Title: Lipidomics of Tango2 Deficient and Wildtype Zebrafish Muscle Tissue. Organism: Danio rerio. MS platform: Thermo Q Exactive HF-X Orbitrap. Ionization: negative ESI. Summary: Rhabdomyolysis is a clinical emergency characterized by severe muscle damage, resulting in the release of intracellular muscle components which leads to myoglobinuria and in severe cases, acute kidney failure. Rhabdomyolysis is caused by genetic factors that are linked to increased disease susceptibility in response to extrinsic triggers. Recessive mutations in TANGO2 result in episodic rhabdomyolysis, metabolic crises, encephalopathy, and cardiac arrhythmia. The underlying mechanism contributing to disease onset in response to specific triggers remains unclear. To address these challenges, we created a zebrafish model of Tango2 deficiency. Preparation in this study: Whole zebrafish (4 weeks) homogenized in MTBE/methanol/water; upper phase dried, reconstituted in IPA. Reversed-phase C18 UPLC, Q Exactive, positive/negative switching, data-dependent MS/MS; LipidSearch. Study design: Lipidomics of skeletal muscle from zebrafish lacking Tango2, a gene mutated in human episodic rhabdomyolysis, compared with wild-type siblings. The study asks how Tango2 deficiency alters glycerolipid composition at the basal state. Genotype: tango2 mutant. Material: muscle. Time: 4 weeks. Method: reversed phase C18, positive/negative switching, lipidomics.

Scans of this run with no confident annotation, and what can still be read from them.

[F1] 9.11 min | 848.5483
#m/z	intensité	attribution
60.9238	0.43
163.8302	0.18
253.2171	1.00	C16H29O2-
283.2432	0.35	C21H31-
327.2330	0.77
421.2804	0.22
702.7329	0.28
Which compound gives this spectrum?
Ion formula probably C47H79NO10P-. A better scan would help confirm this.

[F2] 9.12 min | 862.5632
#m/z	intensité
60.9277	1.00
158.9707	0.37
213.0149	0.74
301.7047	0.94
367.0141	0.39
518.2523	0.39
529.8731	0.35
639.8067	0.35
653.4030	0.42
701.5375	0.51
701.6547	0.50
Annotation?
Ion formula probably C48H81NO10P-. The spectrum may be mixed.

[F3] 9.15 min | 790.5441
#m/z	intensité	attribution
59.0129	0.06
60.9286	0.07
78.9580	0.15
98.9196	0.02
152.9960	0.03
168.0429	0.11	C4H11NO4P-
224.0704	0.08	C7H15NO5P-
253.2189	0.11	C16H29O2-
259.2448	0.10	C19H31-
279.2335	0.98	C18H31O2-
281.2490	0.18	C18H33O2-
301.2181	0.09	C20H29O2-
303.2336	1.00	C20H31O2-
453.1199	0.02
497.8238	0.02
504.3077	0.03
701.2834	0.04
Annotation?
C45H77NO8P-; most likely C45H78NO8P as [M-H]-. No structure assigned. Likely class: Glycerophospholipids.
Possible structures for C45H78NO8P [M-H]- (probability): PE-NMe2(20:4(5Z,8Z,11Z,14Z)/18:2(9Z,12Z)), CCCCCC=CCC=CCC=CCC=CCCCC(=O)OCC(COP(=O)(O)OCCN(C)C)OC(=O)CCCCCCCC=CCC=CCCCCC 0.30; PE-NMe2(18:2(9Z,12Z)/20:4(5Z,8Z,11Z,14Z)), CCCCCC=CCC=CCC=CCC=CCCCC(=O)OC(COC(=O)CCCCCCCC=CCC=CCCCCC)COP(=O)(O)OCCN(C)C 0.29; something else 0.41

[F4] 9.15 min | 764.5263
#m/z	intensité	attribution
59.0129	0.05
60.9275	0.04
78.9580	0.12
152.9958	0.02
168.0428	0.09
203.1807	0.04
224.0701	0.06	C7H15NO5P-
227.2014	0.05	C14H27O2-
253.2180	0.04
255.2334	1.00	C16H31O2-
257.2284	0.09	C19H29-
275.2032	0.09	C18H27O2-
277.2187	0.06	C18H29O2-
279.2329	0.11	C18H31O2-
281.2491	0.07	C18H33O2-
301.2178	0.42	C20H29O2-
303.2346	0.05	C20H31O2-
701.3746	0.04
What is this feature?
[M-H]- of C43H76NO8P; a weak lead is CCC=CCC=CCC=CCC=CCC=CCCCC(=O)OCC(COP(=O)(O)OCCN(C)C)OC(=O)CCCCCCCCCCCCCCC or something close to it. Likely class: Glycerophospholipids.
Possible structures for C43H76NO8P [M-H]- (probability): CCC=CCC=CCC=CCC=CCC=CCCCC(=O)OC(COC(=O)CCCCCCCCCCCCCCC)COP(=O)(O)OCCN(C)C 0.18; CCC=CCC=CCC=CCC=CCC=CCCCC(=O)OCC(COP(=O)(O)OCCN(C)C)OC(=O)CCCCCCCCCCCCCCC 0.18; CCC=CCC=CCC=CCC=CCCCCC(=O)OCC(COP(=O)(O)OCCN(C)C)OC(=O)CCCCCCCC=CCCCCCCCC 0.03; something else 0.61

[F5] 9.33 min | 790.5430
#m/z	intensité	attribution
59.0129	0.05
60.9303	0.06
78.9581	0.15
110.0244	0.03
168.0429	0.10	C4H11NO4P-
174.0937	0.04
213.2368	0.04
224.0697	0.08	C7H15NO5P-
253.2177	0.07	C16H29O2-
255.2335	0.07	C16H31O2-
257.2290	0.17	C19H29-
279.2349	0.05	C18H31O2-
281.2490	1.00	C18H33O2-
301.2180	0.74	C20H29O2-
301.7030	0.09
329.2536	0.04
403.1168	0.04
506.3257	0.05	C25H49NO7P-
510.4155	0.04
652.6476	0.04
669.7033	0.04
701.9816	0.05
Identity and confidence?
C45H77NO8P-; most likely C45H78NO8P as [M-H]-. No structure assigned. Likely class: Glycerophospholipids.
Possible structures for C45H78NO8P [M-H]- (probability): PE-NMe2(18:1(11Z)/20:5(5Z,8Z,11Z,14Z,17Z)), CCC=CCC=CCC=CCC=CCC=CCCCC(=O)OC(COC(=O)CCCCCCCCCC=CCCCCCC)COP(=O)(O)OCCN(C)C 0.30; PE-NMe2(20:5(5Z,8Z,11Z,14Z,17Z)/18:1(9Z)), CCC=CCC=CCC=CCC=CCC=CCCCC(=O)OCC(COP(=O)(O)OCCN(C)C)OC(=O)CCCCCCCC=CCCCCCCCC 0.17; something else 0.53

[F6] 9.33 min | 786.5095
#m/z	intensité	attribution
60.9254	0.20
78.9581	0.18
97.9097	0.11
140.0109	0.16
196.0374	0.10	C3H12NNaO5P-
239.1530	0.10
261.7212	0.10
266.2343	0.09
277.2191	0.13	C18H29O2-
279.2339	1.00	C18H31O2-
283.2448	0.24	C21H31-
301.7064	0.17
327.2330	0.40
448.8616	0.11
702.1867	0.16
Identity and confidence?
[M+Na-2H]- of C43H76NO8P; a weak lead is CCC=CCC=CCC=CCC=CCC=CCCCC(=O)OCC(COP(=O)(O)OCCN(C)C)OC(=O)CCCCCCCCCCCCCCC or something close to it. This ion alone may not settle the call.

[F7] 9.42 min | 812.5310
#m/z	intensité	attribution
59.0127	0.19
60.9290	0.25
78.9583	0.30
86.0518	0.11
112.0389	0.10
180.0977	0.12
196.0393	0.12	C5H11NO5P-
224.0701	0.12	C7H15NO5P-
241.2168	0.60
269.2490	0.32	C17H33O2-
275.2036	0.46	C18H27O2-
283.2417	0.23
303.2332	0.90	C20H31O2-
305.2491	1.00	C20H33O2-
327.2357	0.42	C22H31O2-
329.2515	0.17	C22H33O2-
365.2701	0.18	C22H37O4-
460.1743	0.13
701.8423	0.20
752.5270	0.19
Which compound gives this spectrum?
[M-H]- of C47H76NO8P; a weak lead is PE-NMe2(18:3(6Z,9Z,12Z)/22:6(4Z,7Z,10Z,13Z,16Z,19Z)), CCC=CCC=CCC=CCC=CCC=CCC=CCCC(=O)OC(COC(=O)CCCCC=CCC=CCC=CCCCCC)COP(=O)(O)OCCN(C)C or something close to it. Likely class: Glycerophospholipids. The spectrum may be mixed.

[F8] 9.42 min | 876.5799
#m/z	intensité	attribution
60.9286	0.26
78.9580	0.14
230.8638	0.13
279.2345	1.00	C18H31O2-
291.3144	0.16
301.2189	0.44	C20H29O2-
303.2333	0.30	C20H31O2-
307.2659	0.39	C20H35O2-
319.0201	0.15
329.2515	0.24	C22H33O2-
648.9532	0.14
701.2703	0.18
What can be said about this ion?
Composition C49H83NO10P-; not identified further. Likely class: Glycerophospholipids. A better scan would help confirm this.

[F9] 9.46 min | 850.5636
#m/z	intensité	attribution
62.0517	0.03
72.0426	0.03
78.9580	0.04
168.0424	0.04
177.8407	0.03
253.2181	0.05	C16H29O2-
255.2335	1.00	C16H31O2-
255.2639	0.06
281.2486	0.05	C18H33O2-
283.2430	0.04
301.7059	0.04
327.2320	0.20	C15H36O5P-
What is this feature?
Probably PC 38:6, C46H80NO8P, as [M+HCOO]-.

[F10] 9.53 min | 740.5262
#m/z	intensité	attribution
60.9372	0.05
78.9581	0.08
168.0431	0.07	C4H11NO4P-
224.0701	0.05	C7H15NO5P-
253.2175	0.14	C16H29O2-
255.2333	0.77	C16H31O2-
277.2179	1.00	C18H29O2-
279.2335	0.21	C18H31O2-
280.2369	0.03
437.6656	0.02
712.3171	0.07
Identity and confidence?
C41H75NO8P-; most likely C41H76NO8P as [M-H]-. No structure assigned. Likely class: Glycerophospholipids.
Possible structures for C41H76NO8P [M-H]- (probability): CCC=CCC=CCC=CCCCCCCCC(=O)OCC(COP(=O)(O)OCCN(C)C)OC(=O)CCCCCCCCCCCCCCC 0.19; CCC=CCC=CCC=CCCCCCCCC(=O)OC(COC(=O)CCCCCCCCCCCCCCC)COP(=O)(O)OCCN(C)C 0.18; something else 0.63

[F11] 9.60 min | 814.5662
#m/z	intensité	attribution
60.9248	0.05
60.9280	0.14
78.9581	0.07
110.0832	0.06
112.9849	0.05
139.9343	0.04
146.1244	0.04
168.0435	0.05	C4H11NO4P-
168.8901	0.05
178.9587	0.05
267.2333	0.61	C17H31O2-
269.2501	0.20	C17H33O2-
277.2175	0.28	C18H29O2-
279.2336	1.00	C18H31O2-
281.2502	0.12	C18H33O2-
301.7047	0.11
305.2500	0.09	C20H33O2-
329.2503	0.07	C22H33O2-
701.6532	0.09
754.5341	0.06
What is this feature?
Ion formula probably C44H81NO10P-.

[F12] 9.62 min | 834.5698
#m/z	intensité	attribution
59.0128	0.24
60.9270	0.33
78.9580	0.58
279.2332	0.27	C18H31O2-
281.2504	0.22	C18H33O2-
283.2448	0.64	C21H31-
327.2346	1.00	C22H31O2-
464.3114	0.36
666.4544	0.22	C37H65NO7P-
774.5485	0.27	C45H77NO7P- (C2H4O2 lost)
Identity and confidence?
Ion formula probably C47H81NO9P-. This ion alone may not settle the call.

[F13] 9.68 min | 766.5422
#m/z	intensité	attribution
59.0127	0.05
60.9296	0.07
61.9871	0.03
78.9582	0.16
168.0430	0.13	C4H11NO4P-
224.0696	0.07	C7H15NO5P-
227.2017	0.04
255.2333	0.88	C16H31O2-
277.2180	0.71	C18H29O2-
279.2334	0.53	C18H31O2-
281.2487	0.51	C18H33O2-
303.2334	1.00	C20H31O2-
305.2482	0.04
499.1856	0.03
524.5934	0.03
545.3869	0.03
701.2750	0.05
766.5344	0.04	C43H77NO8P- (precursor)
Which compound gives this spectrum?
C43H77NO8P-; most likely C43H78NO8P as [M-H]-. No structure assigned. Likely class: Glycerophospholipids.
Possible structures for C43H78NO8P [M-H]- (probability): CCC=CCC=CCC=CCCCCCCCC(=O)OCC(COP(=O)(O)OCCN(C)C)OC(=O)CCCCCCCCCC=CCCCCCC 0.13; something else 0.87

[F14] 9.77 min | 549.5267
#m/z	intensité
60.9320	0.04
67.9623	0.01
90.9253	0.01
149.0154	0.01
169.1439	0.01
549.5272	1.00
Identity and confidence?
Reads as inorganic or metal-containing ion.

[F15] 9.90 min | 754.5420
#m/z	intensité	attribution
60.9265	0.04
60.9296	0.08
78.9532	0.03
78.9581	0.11
130.9137	0.04
152.9958	0.06	C3H6O5P-
168.0424	0.08
224.0681	0.05
263.2034	0.04	C17H27O2-
265.2191	0.16	C17H29O2-
267.2344	0.13	C17H31O2-
269.2493	0.60	C17H33O2-
277.2179	1.00	C18H29O2-
279.2345	0.15	C18H31O2-
281.2496	0.29	C18H33O2-
311.2669	0.03
522.4576	0.03
662.6258	0.04
702.1010	0.07
Which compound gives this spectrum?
C42H77NO8P-; most likely C42H78NO8P as [M-H]-. No structure assigned. Likely class: Glycerophospholipids.

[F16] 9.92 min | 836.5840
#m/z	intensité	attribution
60.9295	0.05
78.9581	0.06
168.0430	0.05	C4H11NO4P-
279.2335	1.00	C18H31O2-
281.2480	0.02
301.7053	0.04
327.2303	0.03
349.2751	0.35	C22H37O3-
702.3196	0.03
836.5723	0.02
Identity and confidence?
[M+HCOO]- of PC O-38:6, C46H82NO7P. A better scan would help confirm this.

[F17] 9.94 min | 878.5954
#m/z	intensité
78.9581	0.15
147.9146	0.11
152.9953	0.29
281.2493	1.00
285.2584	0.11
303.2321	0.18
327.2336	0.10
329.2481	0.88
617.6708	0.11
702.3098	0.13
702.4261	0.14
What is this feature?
Composition C49H85NO10P-; not identified further. A better scan would help confirm this.

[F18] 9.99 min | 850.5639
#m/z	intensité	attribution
60.9381	0.23
78.9580	0.11
82.9423	0.06
92.0660	0.06
112.9847	0.28
168.0420	0.08
255.2335	1.00	C16H31O2-
283.2441	0.26	C21H31-
321.2462	0.09	C20H33O3-
327.2356	0.45	C22H31O2-
349.2750	0.14	C22H37O3-
610.9446	0.08
711.3018	0.26
Best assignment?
Probably PC 38:6, C46H80NO8P, as [M+HCOO]-. A better scan would help confirm this.

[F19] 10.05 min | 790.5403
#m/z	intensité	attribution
59.0130	0.05
60.9396	0.10
78.9583	0.18
128.9502	0.04
140.0108	0.09
196.0389	0.06
224.0705	0.06
241.2173	0.35	C15H29O2-
253.2191	0.07	C16H29O2-
255.2332	0.53	C16H31O2-
269.2506	0.06	C17H33O2-
279.2343	0.18	C18H31O2-
281.2492	1.00	C18H33O2-
283.2458	0.13	C21H31-
301.7096	0.11
327.2342	0.17	C22H31O2-
329.2498	0.50	C22H33O2-
331.2650	0.28
379.0578	0.04
583.5758	0.05
649.0056	0.05
710.2180	0.08
710.3502	0.10
790.5468	0.06	C43H78NNaO8P- (precursor)
What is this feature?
Probably PE 38:3, C43H80NO8P, as [M+Na-2H]-. This ion alone may not settle the call.
